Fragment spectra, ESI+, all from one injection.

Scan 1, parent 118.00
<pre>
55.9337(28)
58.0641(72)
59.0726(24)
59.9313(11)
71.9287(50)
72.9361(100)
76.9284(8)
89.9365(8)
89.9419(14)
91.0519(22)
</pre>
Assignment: Likely inorganic or metal-containing ion. Confidence 0.80. Retention time: 3.0 min.

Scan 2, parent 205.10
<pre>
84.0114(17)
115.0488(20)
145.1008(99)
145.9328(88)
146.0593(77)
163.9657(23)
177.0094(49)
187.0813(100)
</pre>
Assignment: Likely inorganic or metal-containing ion. This scan alone may not settle the call. Confidence 0.78. Retention time: 3.0 min.

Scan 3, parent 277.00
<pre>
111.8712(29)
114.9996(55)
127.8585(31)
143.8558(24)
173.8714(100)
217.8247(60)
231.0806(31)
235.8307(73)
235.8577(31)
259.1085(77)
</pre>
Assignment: Likely inorganic or metal-containing ion. This scan alone may not settle the call. Confidence 0.78. Retention time: 3.0 min.

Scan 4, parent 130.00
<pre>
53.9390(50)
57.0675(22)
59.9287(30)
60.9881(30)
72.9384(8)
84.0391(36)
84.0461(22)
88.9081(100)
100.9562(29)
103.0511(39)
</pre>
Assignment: Likely inorganic or metal-containing ion. This scan alone may not settle the call. Confidence 0.78. Retention time: 3.0 min.

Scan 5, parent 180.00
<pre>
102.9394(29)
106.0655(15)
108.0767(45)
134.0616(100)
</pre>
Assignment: Likely inorganic or metal-containing ion. This scan alone may not settle the call. Confidence 0.78. Retention time: 3.0 min.

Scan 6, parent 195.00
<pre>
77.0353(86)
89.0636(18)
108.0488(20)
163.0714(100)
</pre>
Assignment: Likely inorganic or metal-containing ion. This scan alone may not settle the call. Confidence 0.78. Retention time: 3.0 min.

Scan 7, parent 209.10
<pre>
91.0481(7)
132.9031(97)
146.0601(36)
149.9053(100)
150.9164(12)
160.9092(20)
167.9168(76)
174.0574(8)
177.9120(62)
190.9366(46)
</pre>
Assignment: Likely inorganic or metal-containing ion. Confidence 0.80. Retention time: 3.0 min.

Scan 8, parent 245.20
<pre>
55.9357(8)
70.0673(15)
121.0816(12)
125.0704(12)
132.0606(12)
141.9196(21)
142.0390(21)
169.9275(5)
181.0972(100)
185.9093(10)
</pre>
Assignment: Likely inorganic or metal-containing ion. This scan alone may not settle the call. Confidence 0.78. Retention time: 3.0 min.

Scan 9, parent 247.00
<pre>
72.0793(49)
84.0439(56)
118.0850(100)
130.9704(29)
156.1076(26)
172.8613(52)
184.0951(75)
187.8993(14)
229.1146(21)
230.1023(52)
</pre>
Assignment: Likely inorganic or metal-containing ion. This scan alone may not settle the call. Confidence 0.78. Retention time: 3.0 min.

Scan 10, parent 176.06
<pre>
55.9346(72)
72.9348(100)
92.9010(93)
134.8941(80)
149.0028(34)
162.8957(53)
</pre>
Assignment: Likely inorganic or metal-containing ion. Confidence 0.80. Retention time: 3.0 min.

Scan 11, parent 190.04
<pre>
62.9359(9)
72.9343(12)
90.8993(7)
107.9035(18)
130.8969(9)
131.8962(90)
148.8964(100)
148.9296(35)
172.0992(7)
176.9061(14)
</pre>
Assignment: Likely inorganic or metal-containing ion. Confidence 0.80. Retention time: 3.0 min.

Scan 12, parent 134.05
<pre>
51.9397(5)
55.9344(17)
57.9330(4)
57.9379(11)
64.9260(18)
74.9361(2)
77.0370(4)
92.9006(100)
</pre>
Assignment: Likely inorganic or metal-containing ion. Confidence 0.80. Retention time: 3.0 min.

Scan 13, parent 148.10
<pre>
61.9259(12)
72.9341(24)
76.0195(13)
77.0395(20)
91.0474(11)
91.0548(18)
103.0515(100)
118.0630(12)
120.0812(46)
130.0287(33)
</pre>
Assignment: Likely inorganic or metal-containing ion. This scan alone may not settle the call. Confidence 0.78. Retention time: 3.0 min.

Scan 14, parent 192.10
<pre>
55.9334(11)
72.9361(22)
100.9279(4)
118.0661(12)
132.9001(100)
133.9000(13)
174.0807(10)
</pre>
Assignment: Likely inorganic or metal-containing ion. Confidence 0.80. Retention time: 3.0 min.

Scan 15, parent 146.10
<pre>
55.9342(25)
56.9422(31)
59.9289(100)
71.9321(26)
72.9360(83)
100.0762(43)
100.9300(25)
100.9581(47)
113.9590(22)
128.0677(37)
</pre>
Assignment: Likely inorganic or metal-containing ion. This scan alone may not settle the call. Confidence 0.78. Retention time: 3.0 min.

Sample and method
Species: Mus musculus
MS platform: ABI Sciex 5600 TripleTOF
Preparation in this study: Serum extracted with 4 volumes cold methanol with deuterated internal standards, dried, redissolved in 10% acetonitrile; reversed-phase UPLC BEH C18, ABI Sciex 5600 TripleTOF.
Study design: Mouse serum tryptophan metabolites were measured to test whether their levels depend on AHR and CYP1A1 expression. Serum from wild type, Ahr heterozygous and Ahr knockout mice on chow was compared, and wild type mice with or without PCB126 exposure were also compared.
Genotype: wild type
Material: serum
Treatment: PCB126
Sample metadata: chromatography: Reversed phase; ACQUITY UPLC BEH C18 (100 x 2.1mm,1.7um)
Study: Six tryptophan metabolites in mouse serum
